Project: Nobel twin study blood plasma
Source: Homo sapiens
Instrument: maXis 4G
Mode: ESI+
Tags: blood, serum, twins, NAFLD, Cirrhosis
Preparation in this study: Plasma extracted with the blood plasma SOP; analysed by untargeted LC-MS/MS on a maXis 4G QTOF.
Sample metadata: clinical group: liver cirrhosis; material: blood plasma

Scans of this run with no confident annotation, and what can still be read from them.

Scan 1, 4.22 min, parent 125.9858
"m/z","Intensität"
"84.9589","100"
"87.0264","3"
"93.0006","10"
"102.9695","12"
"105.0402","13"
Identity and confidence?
Reads as inorganic or metal-containing ion.

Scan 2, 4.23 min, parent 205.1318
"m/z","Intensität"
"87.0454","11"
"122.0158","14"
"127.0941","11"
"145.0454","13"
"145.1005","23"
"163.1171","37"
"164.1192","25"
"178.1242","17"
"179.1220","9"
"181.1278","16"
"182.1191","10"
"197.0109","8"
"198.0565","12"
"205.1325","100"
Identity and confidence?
The ion is C10H18N2NaO+. Another ion of the same compound would help confirm this. Much of the strong signal is not assigned to this ion.

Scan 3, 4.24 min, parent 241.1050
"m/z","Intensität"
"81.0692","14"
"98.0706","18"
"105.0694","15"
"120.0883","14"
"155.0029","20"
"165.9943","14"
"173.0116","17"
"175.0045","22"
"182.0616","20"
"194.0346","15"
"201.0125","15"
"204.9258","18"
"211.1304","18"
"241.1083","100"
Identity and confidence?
By mass alone: 105.0694 C8H9+, 98.0706 C4H8N3+, 81.0692 C6H9+.

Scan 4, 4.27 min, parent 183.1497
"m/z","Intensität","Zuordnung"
"85.0638","3",""
"96.9388","4",""
"97.9642","5",""
"109.0901","4",""
"131.9721","3",""
"139.0748","4",""
"141.9579","17",""
"156.1384","100","C9H18NO+ (loss of HCN)"
"157.0995","3",""
"157.1421","8",""
"159.9715","12",""
"160.9699","6",""
"166.0471","4",""
"183.1490","47","C10H19N2O+ (precursor)"
Which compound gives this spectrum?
Likely formula C10H18N2O ([M+H]+, ion C10H19N2O+). A better scan would help confirm this.

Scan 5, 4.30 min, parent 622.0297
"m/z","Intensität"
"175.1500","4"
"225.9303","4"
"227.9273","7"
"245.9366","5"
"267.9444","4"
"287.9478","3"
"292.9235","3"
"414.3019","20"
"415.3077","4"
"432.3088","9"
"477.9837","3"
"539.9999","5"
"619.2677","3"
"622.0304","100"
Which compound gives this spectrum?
No confident match or formula.

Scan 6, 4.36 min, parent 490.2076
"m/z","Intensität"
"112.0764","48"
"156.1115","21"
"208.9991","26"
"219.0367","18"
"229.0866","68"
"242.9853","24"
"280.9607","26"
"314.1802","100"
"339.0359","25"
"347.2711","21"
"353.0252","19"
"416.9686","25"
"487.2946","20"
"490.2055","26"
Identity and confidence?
Ion formula probably C25H32NO9+. A better scan would help confirm this. Much of the strong signal is not assigned to this ion.

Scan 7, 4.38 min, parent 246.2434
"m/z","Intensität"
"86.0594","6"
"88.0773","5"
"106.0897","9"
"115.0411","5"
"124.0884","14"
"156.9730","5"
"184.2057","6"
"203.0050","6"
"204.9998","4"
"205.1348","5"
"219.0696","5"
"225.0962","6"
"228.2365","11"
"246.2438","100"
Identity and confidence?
Ion formula probably C14H32NO2+.

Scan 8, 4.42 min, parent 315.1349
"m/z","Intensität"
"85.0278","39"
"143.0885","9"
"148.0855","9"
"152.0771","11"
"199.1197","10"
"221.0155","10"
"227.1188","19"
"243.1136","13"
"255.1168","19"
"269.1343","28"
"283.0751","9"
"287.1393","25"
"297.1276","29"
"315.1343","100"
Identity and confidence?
Likely formula C17H18N2O4 ([M+H]+, ion C17H19N2O4+).

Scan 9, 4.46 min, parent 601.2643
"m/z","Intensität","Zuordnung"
"184.0787","17",""
"227.1103","19",""
"267.1110","27","C13H17NO5+•"
"285.1248","27","C16H17N2O3+"
"297.1208","51",""
"299.1383","89","C17H19N2O3+"
"300.1438","24",""
"303.1353","34","C16H19N2O4+"
"350.1150","16",""
"566.2289","21","C33H32N3O6+ (loss of H2O + NH3)"
"567.2336","17",""
"583.2385","40",""
"599.2552","47",""
"601.2626","100",""
What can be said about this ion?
Likely formula C33H36N4O7 ([M+H]+, ion C33H37N4O7+). A better scan would help confirm this.

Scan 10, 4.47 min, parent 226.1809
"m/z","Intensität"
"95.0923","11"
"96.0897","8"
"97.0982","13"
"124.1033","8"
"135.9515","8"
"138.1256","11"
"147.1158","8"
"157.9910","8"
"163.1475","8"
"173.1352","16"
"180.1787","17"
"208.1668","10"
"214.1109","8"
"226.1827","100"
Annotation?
By mass alone: 163.1475 C12H19+.

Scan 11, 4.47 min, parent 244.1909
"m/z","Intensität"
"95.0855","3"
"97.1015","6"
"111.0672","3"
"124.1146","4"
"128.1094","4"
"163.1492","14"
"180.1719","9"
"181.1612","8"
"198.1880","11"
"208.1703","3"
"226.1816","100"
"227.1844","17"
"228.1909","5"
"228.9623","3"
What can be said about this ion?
The ion is C13H26NO3+. A better scan would help confirm this.

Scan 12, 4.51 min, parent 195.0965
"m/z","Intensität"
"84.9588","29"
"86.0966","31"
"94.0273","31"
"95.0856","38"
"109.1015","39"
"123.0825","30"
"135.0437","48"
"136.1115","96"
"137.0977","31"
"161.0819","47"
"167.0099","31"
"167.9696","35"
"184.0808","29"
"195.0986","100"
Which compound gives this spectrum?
By mass alone: 109.1015 C8H13+, 95.0856 C7H11+.

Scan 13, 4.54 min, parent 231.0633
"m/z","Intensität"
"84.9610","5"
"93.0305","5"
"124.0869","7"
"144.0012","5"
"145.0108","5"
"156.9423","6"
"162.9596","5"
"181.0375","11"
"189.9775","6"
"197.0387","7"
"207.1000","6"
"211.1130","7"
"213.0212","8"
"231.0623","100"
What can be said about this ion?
Ion formula probably C11H12NaO4+. Another ion of the same compound would help confirm this.

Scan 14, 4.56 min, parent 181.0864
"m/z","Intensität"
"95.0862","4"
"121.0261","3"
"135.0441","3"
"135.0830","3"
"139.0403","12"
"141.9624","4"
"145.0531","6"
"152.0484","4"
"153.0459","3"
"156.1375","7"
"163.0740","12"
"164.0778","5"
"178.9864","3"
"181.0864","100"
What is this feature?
Ion formula probably C10H13O3+.

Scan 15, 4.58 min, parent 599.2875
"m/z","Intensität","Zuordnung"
"211.1256","19",""
"222.0971","15","C8H16NO6+"
"225.1018","25","C14H13N2O+"
"227.1223","14",""
"239.1207","30",""
"267.1180","16","C21H15+"
"299.1373","100","C14H21NO6+•"
"313.1591","46","C23H21O+"
"406.0277","18",""
"436.2182","18",""
"508.2260","16",""
"550.2258","14",""
"582.2573","40","C34H36N3O6+ (loss of NH3)"
"599.2896","92","C34H39N4O6+ (precursor)"
What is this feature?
Ion formula probably C34H39N4O6+.

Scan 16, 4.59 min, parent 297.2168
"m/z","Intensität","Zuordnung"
"131.1305","8",""
"149.1348","8",""
"153.0928","6",""
"161.0975","11",""
"178.1218","8","C11H16NO+ (loss of C5H13NO2)"
"179.1276","10",""
"181.0340","6",""
"195.0849","7",""
"195.1492","100","C11H19N2O+ (loss of C5H10O2)"
"225.8519","6",""
"243.1356","6",""
"279.2085","64",""
"280.2102","8",""
"297.2176","24","C16H29N2O3+ (precursor)"
Identity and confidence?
Ion formula probably C16H29N2O3+.

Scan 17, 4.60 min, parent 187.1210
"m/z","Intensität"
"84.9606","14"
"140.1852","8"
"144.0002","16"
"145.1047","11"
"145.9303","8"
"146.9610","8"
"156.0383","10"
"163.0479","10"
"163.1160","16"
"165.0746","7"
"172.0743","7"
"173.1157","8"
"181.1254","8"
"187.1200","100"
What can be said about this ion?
The ion is C10H16N2Na+. Another ion of the same compound would help confirm this.

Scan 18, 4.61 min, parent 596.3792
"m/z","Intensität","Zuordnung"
"126.0546","6","C6H8NO2+"
"138.0558","23","C7H8NO2+"
"144.0674","9",""
"147.1151","4",""
"168.0661","10","C8H10NO3+"
"186.0782","12",""
"204.0873","100","C8H14NO5+"
"205.0916","7",""
"222.0990","23",""
"299.1391","18",""
"303.1334","7",""
"357.2783","12","C24H37O2+"
"358.2797","4",""
"596.3853","5","C32H54NO9+ (precursor)"
What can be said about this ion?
Ion formula probably C32H54NO9+. A better scan would help confirm this.
Chance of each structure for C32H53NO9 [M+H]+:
  CC(=O)NC1C(OC2CCC3(C)C(C2)CC(O)C2C3CCC3(C)C(C(C)CCC(=O)O)CCC23)OC(CO)C(O)C1O: 0.15
  CC(=O)NC1C(OC2CCC3(C)C(CCC4C3CC(O)C3(C)C(C(C)CCC(=O)O)CCC43)C2)OC(CO)C(O)C1O: 0.05
  CC(=O)NC1C(OC2CC3CC(O)CCC3(C)C3CCC4(C)C(C(C)CCC(=O)O)CCC4C23)OC(CO)C(O)C1O: 0.05
  CC(=O)NC1C(OC2CCC3(C)C(C2)C(O)CC2C4CCC(C(C)CCC(=O)O)C4(C)CCC23)OC(CO)C(O)C1O: 0.04
  other: 0.71

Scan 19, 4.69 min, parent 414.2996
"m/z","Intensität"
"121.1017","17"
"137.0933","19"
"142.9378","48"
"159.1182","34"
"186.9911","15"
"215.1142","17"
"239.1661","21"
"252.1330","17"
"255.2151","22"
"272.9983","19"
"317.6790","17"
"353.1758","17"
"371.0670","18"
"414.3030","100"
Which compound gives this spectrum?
Ion formula probably C26H40NO3+. A better scan would help confirm this. Much of the strong signal is not assigned to this ion.

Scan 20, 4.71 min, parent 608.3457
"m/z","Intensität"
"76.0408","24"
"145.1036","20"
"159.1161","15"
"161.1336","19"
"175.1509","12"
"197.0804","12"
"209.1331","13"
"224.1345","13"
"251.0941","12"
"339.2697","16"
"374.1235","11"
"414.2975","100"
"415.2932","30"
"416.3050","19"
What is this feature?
By mass alone: 159.1161 C12H15+.

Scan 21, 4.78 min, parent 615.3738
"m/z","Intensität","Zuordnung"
"141.0177","16","C6H5O4+"
"161.1320","12","C12H17+"
"213.1663","22",""
"241.1951","11","C18H25+"
"367.2954","20",""
"385.3109","100","C26H41O2+"
"386.3135","16",""
"403.3203","67","C26H43O3+"
"404.3292","19","C26H44O3+•"
"562.3455","12",""
"579.3525","13","C32H51O9+ (loss of 2 H2O)"
"580.3602","12","C32H52O9+•"
"582.2518","14",""
"597.2315","13",""
What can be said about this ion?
Likely formula C32H54O11 ([M+H]+, ion C32H55O11+). Likely class: Steroids and steroid derivatives.

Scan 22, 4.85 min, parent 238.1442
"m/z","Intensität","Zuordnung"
"136.1133","6",""
"137.0952","2",""
"148.0762","4","C9H10NO+ (loss of C4H10O2)"
"178.1229","50","C11H16NO+ (loss of C2H4O2)"
"179.1271","6",""
"238.1447","100","C13H20NO3+ (precursor)"
Annotation?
Likely formula C13H19NO3 ([M+H]+, ion C13H20NO3+).

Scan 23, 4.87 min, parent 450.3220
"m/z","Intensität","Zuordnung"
"133.1018","7","C10H13+"
"158.0843","9",""
"163.1143","8",""
"187.1437","7",""
"201.1663","7",""
"211.1498","11",""
"239.1816","9",""
"254.2027","10","C19H26+•"
"321.2579","18","C24H33+ (loss of C2H11NO5)"
"339.2706","25",""
"414.3007","100","C26H40NO3+ (loss of 2 H2O)"
"415.3085","26","C26H41NO3+•"
"416.3118","7",""
"432.3154","11",""
What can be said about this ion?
The ion is C26H44NO5+. A better scan would help confirm this.

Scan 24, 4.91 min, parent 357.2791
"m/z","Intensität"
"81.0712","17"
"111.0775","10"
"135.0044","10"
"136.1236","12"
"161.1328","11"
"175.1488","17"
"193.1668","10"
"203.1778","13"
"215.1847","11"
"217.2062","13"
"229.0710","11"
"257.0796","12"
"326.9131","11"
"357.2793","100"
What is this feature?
Ion formula probably C24H37O2+.

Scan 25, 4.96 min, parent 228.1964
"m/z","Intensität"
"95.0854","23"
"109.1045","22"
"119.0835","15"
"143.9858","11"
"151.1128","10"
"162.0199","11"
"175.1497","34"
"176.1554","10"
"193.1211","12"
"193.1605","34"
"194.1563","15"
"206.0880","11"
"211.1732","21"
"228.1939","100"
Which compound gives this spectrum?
By mass alone: 95.0854 C7H11+.

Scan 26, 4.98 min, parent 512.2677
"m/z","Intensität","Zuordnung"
"76.0394","83","C2H6NO2+"
"133.1008","15","C10H13+"
"142.9396","19",""
"157.1015","13","C12H13+"
"159.1172","15","C12H15+"
"163.1468","12",""
"311.2722","21","C23H35+"
"321.2588","13","C24H33+ (loss of C2H9NO7S)"
"339.2683","23","C24H35O+ (loss of C2H7NO6S)"
"414.3033","46",""
"415.3024","19",""
"419.2280","24",""
"469.1685","14",""
"512.2677","100","C26H42NO7S+ (precursor)"
Annotation?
Ion formula probably C26H42NO7S+. Likely class: Steroids and steroid derivatives.
Chance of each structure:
  CC(CCC(=O)NCC(=O)O)C1CCC2C3CC=C4CC(OS(=O)(=O)O)CCC4(C)C3CCC12C as [M+H]+: 0.22
  CC(CCC(=O)NCC(=O)O)C1CCC2C3C(O)CC4CC(OS(=O)(=O)O)CCC4(C)C3CCC12C as [M+H-H2O]+: 0.20
  glycodeoxycholic acid 3-sulfate, CC(CCC(=O)NCC(=O)O)C1CCC2C3CCC4CC(OS(=O)(=O)O)CCC4(C)C3CC(O)C12C as [M+H-H2O]+: 0.04
  other: 0.54

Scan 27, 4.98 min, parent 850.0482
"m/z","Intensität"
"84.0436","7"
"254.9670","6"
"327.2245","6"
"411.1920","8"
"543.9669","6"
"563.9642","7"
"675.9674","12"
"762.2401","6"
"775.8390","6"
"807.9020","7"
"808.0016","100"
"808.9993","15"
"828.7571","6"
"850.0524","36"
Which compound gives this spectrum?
Mass differences fit C3H6 to 808.0016. By mass alone: 84.0436 C4H6NO+.

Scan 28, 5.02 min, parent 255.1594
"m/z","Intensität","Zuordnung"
"109.1008","3",""
"135.0798","3",""
"137.0975","3",""
"139.0743","6",""
"149.1353","3",""
"151.1508","4",""
"153.0892","3",""
"193.1523","3",""
"195.1386","100","C12H19O2+ (loss of C2H4O2)"
"196.1397","12",""
"255.1592","52","C14H23O4+ (precursor)"
Best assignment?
Likely formula C14H22O4 ([M+H]+, ion C14H23O4+). A better scan would help confirm this.

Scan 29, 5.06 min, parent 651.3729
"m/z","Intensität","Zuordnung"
"110.0603","8",""
"173.0970","9","C12H13O+"
"241.1451","9",""
"299.1287","9","C18H19O4+"
"300.1975","9",""
"342.9909","9",""
"402.1490","9",""
"474.1978","10",""
"475.3423","100","C29H47O5+ (loss of C4H9NaO6)"
"476.3378","12",""
"605.0137","10",""
"616.2348","11",""
"626.8766","11",""
"651.3751","77","C33H56NaO11+ (precursor)"
Annotation?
Likely formula C33H56O11 ([M+Na]+, ion C33H56NaO11+). Likely class: Steroids and steroid derivatives. A better scan would help confirm this.
